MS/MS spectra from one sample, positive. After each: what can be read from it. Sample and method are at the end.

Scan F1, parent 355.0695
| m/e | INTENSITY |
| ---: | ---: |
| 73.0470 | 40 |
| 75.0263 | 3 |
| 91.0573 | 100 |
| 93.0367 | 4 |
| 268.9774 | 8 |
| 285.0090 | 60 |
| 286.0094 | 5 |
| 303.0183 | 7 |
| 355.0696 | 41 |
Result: Likely siloxane background ion. (p = 0.95). Eluted at 6.8 min.

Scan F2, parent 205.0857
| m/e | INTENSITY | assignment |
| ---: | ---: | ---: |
| 72.9374 | 7 |  |
| 81.0700 | 7 | C6H9+ |
| 93.0698 | 7 | C7H9+ |
| 105.0698 | 14 | C8H9+ |
| 113.9636 | 83 |  |
| 119.0853 | 10 | C9H11+ loss of C3H2O3 |
| 121.1010 | 9 | C9H13+ loss of C3O3 |
| 131.0856 | 9 | C10H11+ loss of C2H2O3 |
| 131.9741 | 29 |  |
| 133.1011 | 8 | C10H13+ loss of C2O3 |
| 145.1010 | 15 |  |
| 149.0233 | 100 | C8H5O3+ loss of C4H8 |
| 159.1167 | 9 |  |
| 187.1483 | 13 |  |
Result: [M+H-H2O]+ of C12H14O4, probably Monobutyl phthalate, CCCCOC(=O)c1ccccc1C(=O)O. Likely class: Benzene and substituted derivatives. (p = 0.72). Eluted at 6.8 min.
Possible structures for C12H14O4 [M+H-H2O]+ (probability): Monobutyl phthalate, CCCCOC(=O)c1ccccc1C(=O)O 0.72; other 0.28

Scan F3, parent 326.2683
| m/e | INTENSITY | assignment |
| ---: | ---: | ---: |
| 69.0701 | 20 | C5H9+ |
| 76.0394 | 100 | C2H6NO2+ |
| 81.0699 | 27 | C6H9+ |
| 83.0857 | 24 | C6H11+ |
| 93.0701 | 9 | C7H9+ |
| 95.0854 | 28 | C7H11+ |
| 97.1012 | 15 | C7H13+ |
| 107.0858 | 12 | C8H11+ |
| 109.1016 | 11 | C8H13+ |
| 121.1011 | 21 | C9H13+ |
| 131.0894 | 9 |  |
| 135.1170 | 17 | C10H15+ |
| 233.2272 | 9 |  |
| 326.2686 | 26 | C19H36NO3+ precursor |
Result: Probably FA 17:1 amide of glycine, C19H35NO3, as [M+H]+. (p = 0.76). Eluted at 6.8 min.

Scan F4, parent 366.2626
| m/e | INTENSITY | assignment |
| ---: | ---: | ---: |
| 71.0859 | 7 | C5H11+ |
| 81.0697 | 6 | C6H9+ |
| 95.0855 | 5 | C7H11+ |
| 97.1012 | 7 | C7H13+ |
| 105.0696 | 6 | C8H9+ |
| 107.0854 | 8 | C8H11+ |
| 125.0958 | 7 | C8H13O+ |
| 135.1165 | 5 | C10H15+ |
| 147.1166 | 5 | C11H15+ |
| 159.1166 | 16 | C12H15+ |
| 171.1172 | 5 | C13H15+ |
| 329.2478 | 5 |  |
| 334.2378 | 16 |  |
| 366.2616 | 100 | C19H37NNaO4+ precursor |
Result: Tentative composition C19H37NNaO4+. Another ion of the same compound would help confirm this. (p = 0.66). Eluted at 6.8 min.

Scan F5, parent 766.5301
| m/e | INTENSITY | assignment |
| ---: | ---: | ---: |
| 57.0703 | 12 | C4H9+ |
| 71.0856 | 40 | C5H11+ |
| 85.1012 | 30 | C6H13+ |
| 87.0441 | 31 | C4H7O2+ |
| 89.0596 | 100 | C4H9O2+ |
| 121.0648 | 13 | C8H9O+ |
| 133.0857 | 77 | C6H13O3+ |
| 147.0801 | 8 | C10H11O+ |
| 177.1120 | 11 | C8H17O4+ |
| 247.2056 | 32 | C17H27O+ |
| 291.2311 | 20 | C19H31O2+ |
| 353.2020 | 11 |  |
| 590.4023 | 7 |  |
| 663.2642 | 7 |  |
Result: Tentatively CCCCCCCCCc1ccc(OCCOCCOCCOCCOCCOCCOCCOCCOCCOCCOCCOCCO)cc1 or a related isomer (C39H72O13, [M+NH4]+). Likely class: Phenol ethers. (p = 0.53). Eluted at 6.8 min.
Possible structures for C39H72O13 [M+NH4]+ (probability): CCCCCCCCCc1ccc(OCCOCCOCCOCCOCCOCCOCCOCCOCCOCCOCCOCCO)cc1 0.34; CCCCCCC(C)(C)c1ccc(OCCOCCOCCOCCOCCOCCOCCOCCOCCOCCOCCOCCO)cc1 0.10; CCC(C)CCC(CC)c1ccc(OCCOCCOCCOCCOCCOCCOCCOCCOCCOCCOCCOCCO)cc1 0.06; CCCCC(CCCC)c1ccc(OCCOCCOCCOCCOCCOCCOCCOCCOCCOCCOCCOCCO)cc1 0.03; other 0.47

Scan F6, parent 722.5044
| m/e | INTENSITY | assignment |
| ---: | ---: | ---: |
| 57.0703 | 11 | C4H9+ |
| 71.0858 | 27 | C5H11+ |
| 85.1012 | 21 | C6H13+ |
| 87.0440 | 22 | C4H7O2+ |
| 89.0597 | 100 | C4H9O2+ |
| 121.0644 | 18 | C8H9O+ |
| 131.0700 | 4 | C6H11O3+ |
| 133.0858 | 53 | C6H13O3+ |
| 147.0803 | 10 | C10H11O+ |
| 165.0907 | 4 | C10H13O2+ |
| 177.1120 | 15 | C8H17O4+ |
| 221.1388 | 4 |  |
| 247.2054 | 23 | C17H27O+ |
| 291.2317 | 27 | C19H31O2+ |
Result: Tentatively CCCCCCCCCc1ccc(OCCOCCOCCOCCOCCOCCOCCOCCOCCOCCOCCO)cc1 or a related isomer (C37H68O12, [M+NH4]+). Likely class: Phenol ethers. (p = 0.53). Eluted at 6.8 min.
Possible structures for C37H68O12 [M+NH4]+ (probability): CCCCCCCCCc1ccc(OCCOCCOCCOCCOCCOCCOCCOCCOCCOCCOCCO)cc1 0.37; CCCCCCC(C)(C)c1ccc(OCCOCCOCCOCCOCCOCCOCCOCCOCCOCCOCCO)cc1 0.11; CCC(C)CCC(CC)c1ccc(OCCOCCOCCOCCOCCOCCOCCOCCOCCOCCOCCO)cc1 0.06; other 0.46

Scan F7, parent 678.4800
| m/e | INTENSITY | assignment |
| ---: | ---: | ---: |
| 57.0703 | 22 | C4H9+ |
| 71.0859 | 33 | C5H11+ |
| 85.1012 | 22 | C6H13+ |
| 87.0440 | 19 | C4H7O2+ |
| 89.0597 | 100 | C4H9O2+ |
| 121.0649 | 20 | C8H9O+ |
| 131.0701 | 3 |  |
| 133.0859 | 50 | C6H13O3+ |
| 147.0802 | 5 | C10H11O+ |
| 165.0912 | 5 | C10H13O2+ |
| 175.0967 | 4 |  |
| 177.1118 | 13 | C8H17O4+ |
| 247.2056 | 18 | C17H27O+ |
| 291.2311 | 21 | C19H31O2+ |
Result: Tentatively CC(C)CCCCCCc1ccc(OCCOCCOCCOCCOCCOCCOCCOCCOCCOCCO)cc1 or a related isomer (C35H64O11, [M+NH4]+). Likely class: Phenol ethers. (p = 0.52). Eluted at 6.8 min.
Possible structures for C35H64O11 [M+NH4]+ (probability): CCCCCCCCCc1ccc(OCCOCCOCCOCCOCCOCCOCCOCCOCCOCCO)cc1 0.29; CCCCCCC(C)(C)c1ccc(OCCOCCOCCOCCOCCOCCOCCOCCOCCOCCO)cc1 0.14; CC(C)C(C)CC(C)(C)c1ccc(OCCOCCOCCOCCOCCOCCOCCOCCOCCOCCO)cc1 0.06; CC(C)CCCCCCc1ccc(OCCOCCOCCOCCOCCOCCOCCOCCOCCOCCO)cc1 0.03; other 0.48

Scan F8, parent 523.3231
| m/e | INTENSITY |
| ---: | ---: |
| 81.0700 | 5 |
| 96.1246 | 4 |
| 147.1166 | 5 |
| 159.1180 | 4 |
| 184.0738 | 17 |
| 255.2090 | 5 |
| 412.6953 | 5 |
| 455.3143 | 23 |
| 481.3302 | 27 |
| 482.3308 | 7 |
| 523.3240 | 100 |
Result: Small ions: 147.1166 C11H15+, 81.0700 C6H9+. No formula scored well. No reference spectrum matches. Eluted at 6.8 min.

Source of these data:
Organism or sample type: Mus musculus
Instrument: Q Exactive
Preparation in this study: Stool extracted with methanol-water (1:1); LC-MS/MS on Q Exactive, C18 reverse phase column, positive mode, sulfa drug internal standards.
Material: stool
Strain: C57BL/6N
Treatment: MV
Extract: methanol-water (1:1)
Latitude and longitude as deposited: 42.06 N, 87.67 W
Sleep: ad libitum
Time: post stress
Method: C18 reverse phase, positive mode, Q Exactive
Title: ONR Primary - Stool
Repository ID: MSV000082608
